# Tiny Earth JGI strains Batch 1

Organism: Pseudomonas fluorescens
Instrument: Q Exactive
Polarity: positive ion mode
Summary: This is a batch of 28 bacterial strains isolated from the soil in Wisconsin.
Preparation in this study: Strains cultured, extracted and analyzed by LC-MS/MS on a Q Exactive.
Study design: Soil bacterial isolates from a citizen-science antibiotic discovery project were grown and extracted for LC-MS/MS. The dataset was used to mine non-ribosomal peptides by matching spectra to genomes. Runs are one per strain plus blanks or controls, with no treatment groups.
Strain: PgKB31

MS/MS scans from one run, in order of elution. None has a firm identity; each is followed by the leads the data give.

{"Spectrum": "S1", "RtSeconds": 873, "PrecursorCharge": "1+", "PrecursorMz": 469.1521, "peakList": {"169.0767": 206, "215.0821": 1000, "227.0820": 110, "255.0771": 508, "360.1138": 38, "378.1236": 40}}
C26H21N4O5+; most likely C26H20N4O5 as [M+H]+. No structure assigned. Estimated probability 0.78.
Fragment ions: 255.0771 C14H11N2O3+; 227.0820 C13H11N2O2+; 215.0821 C12H11N2O2+; 169.0767 C11H9N2+

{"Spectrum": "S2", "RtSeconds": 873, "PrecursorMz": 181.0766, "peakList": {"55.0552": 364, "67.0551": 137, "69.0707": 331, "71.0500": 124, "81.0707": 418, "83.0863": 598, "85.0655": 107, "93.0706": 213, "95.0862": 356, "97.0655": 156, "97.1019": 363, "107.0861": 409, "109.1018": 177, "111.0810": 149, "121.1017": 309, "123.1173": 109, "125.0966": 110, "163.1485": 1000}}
Fragments with one fitting formula: 121.1017 C9H13+, 107.0861 C8H11+, 95.0862 C7H11+, 93.0706 C7H9+.

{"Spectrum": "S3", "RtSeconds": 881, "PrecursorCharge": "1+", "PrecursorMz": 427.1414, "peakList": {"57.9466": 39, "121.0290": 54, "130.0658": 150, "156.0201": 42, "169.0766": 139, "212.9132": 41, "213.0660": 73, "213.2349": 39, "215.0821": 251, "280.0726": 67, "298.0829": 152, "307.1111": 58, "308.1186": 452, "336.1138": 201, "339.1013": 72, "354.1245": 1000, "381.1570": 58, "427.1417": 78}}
C24H19N4O4+; most likely C24H18N4O4 as [M+H]+. No structure assigned. Class: Harmala alkaloids. Estimated probability 0.90.
Chance of each structure for C24H18N4O4 [M+H]+: O=C(O)c1cc2c([nH]c3ccccc32)c(C2NC(C(=O)O)Cc3c2[nH]c2ccccc32)n1 (in silico), p=22%; other, p=78%
Fragment ions: 427.1417 C24H19N4O4+ precursor; 354.1245 C22H16N3O2+ loss of C2H3NO2; 336.1138 C22H14N3O+ loss of C2H5NO3; 308.1186 C21H14N3+; 298.0829 C15H12N3O4+; 280.0726 C15H10N3O3+; 215.0821 C12H11N2O2+; 213.0660 C12H9N2O2+; 169.0766 C11H9N2+; 130.0658 C9H8N+; 121.0290 C7H5O2+

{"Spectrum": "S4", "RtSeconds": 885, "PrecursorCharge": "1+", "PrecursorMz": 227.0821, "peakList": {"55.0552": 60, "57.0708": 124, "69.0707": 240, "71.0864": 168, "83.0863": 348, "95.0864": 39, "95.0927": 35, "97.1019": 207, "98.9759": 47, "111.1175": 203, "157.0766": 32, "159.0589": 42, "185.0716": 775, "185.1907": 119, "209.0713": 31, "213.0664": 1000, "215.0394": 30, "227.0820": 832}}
[M+H]+ of C13H10N2O2; a weak lead is COC(=O)c1nccc2c1[nH]c1ccccc12 or something close to it. Estimated probability 0.53.
Chance of each structure for C13H10N2O2 [M+H]+: COC(=O)c1nccc2c1[nH]c1ccccc12, p=41%; methyl 9H-pyrido[3,4-b]indole-3-carboxylate, COC(=O)c1cc2c(cn1)[nH]c1ccccc12, p=26%; other, p=33%
Fragment ions: 227.0820 C13H11N2O2+ precursor; 213.0664 C12H9N2O2+ loss of CH2; 185.0716 C11H9N2O+ loss of C2H2O

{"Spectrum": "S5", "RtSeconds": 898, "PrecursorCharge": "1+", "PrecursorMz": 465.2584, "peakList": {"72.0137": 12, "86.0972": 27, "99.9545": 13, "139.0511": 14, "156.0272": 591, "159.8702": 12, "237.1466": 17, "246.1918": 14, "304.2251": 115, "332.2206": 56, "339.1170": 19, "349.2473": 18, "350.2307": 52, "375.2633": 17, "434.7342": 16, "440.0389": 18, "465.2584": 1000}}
Tentative composition C22H38N2NaO7+. Estimated probability 0.81.
Fragment ions: 465.2584 C22H38N2NaO7+ precursor; 350.2307 C18H33NNaO4+; 332.2206 C18H31NNaO3+; 304.2251 C17H31NNaO2+; 156.0272 C4H7NNaO4+; 86.0972 C5H12N+

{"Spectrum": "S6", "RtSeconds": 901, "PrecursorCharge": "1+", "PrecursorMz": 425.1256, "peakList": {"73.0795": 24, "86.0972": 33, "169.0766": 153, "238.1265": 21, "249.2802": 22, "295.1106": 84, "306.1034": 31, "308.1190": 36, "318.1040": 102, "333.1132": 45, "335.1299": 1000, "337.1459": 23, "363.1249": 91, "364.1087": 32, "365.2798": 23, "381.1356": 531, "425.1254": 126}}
Tentative composition C24H17N4O4+. Estimated probability 0.61.
Chance of each structure for C24H16N4O4 [M+H]+: O=C(O)c1ccc2c(n1)-c1nc3nc4c(cc3cc1CC2)CCc1ccc(C(=O)O)nc1-4, p=6%; 2-(23,24-dihydroporphyrin-5-ylmethylidene)propanedioic acid, O=C(O)C(=Cc1c2nc(cc3ccc(cc4ccc(cc5nc1C=C5)[nH]4)[nH]3)C=C2)C(=O)O, p=5%; O=C(O)C1=Cc2c([nH]c3ccccc23)C(c2nc(C(=O)O)cc3c2[nH]c2ccccc23)N1 (in silico), p=4%; other, p=85%
Fragment ions: 425.1254 C24H17N4O4+ precursor; 381.1356 C23H17N4O2+ loss of CO2; 363.1249 C23H15N4O+ loss of CH2O3; 335.1299 C22H15N4+ loss of C2H2O4; 318.1040 C22H12N3+; 169.0766 C11H9N2+

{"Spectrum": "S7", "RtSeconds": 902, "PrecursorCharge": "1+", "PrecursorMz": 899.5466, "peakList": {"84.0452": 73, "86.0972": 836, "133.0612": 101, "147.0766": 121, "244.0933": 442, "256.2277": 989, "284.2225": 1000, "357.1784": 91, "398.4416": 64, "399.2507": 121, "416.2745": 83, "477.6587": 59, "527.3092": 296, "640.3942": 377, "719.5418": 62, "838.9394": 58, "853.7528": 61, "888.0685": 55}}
Fragments with one fitting formula: 147.0766 C5H11N2O3+, 86.0972 C5H12N+. Commonly read as 86.0972 (leucine or isoleucine immonium), though other structures fit.

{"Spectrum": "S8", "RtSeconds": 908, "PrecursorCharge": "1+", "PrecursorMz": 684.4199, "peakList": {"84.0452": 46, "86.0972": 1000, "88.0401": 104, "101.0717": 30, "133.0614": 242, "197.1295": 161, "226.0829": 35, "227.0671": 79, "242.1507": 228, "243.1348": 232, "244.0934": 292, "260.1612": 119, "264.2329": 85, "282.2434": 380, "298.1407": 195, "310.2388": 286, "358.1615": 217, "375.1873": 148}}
Fragments with one fitting formula: 88.0401 C3H6NO2+, 86.0972 C5H12N+. Commonly read as 86.0972 (leucine or isoleucine immonium), though other structures fit.
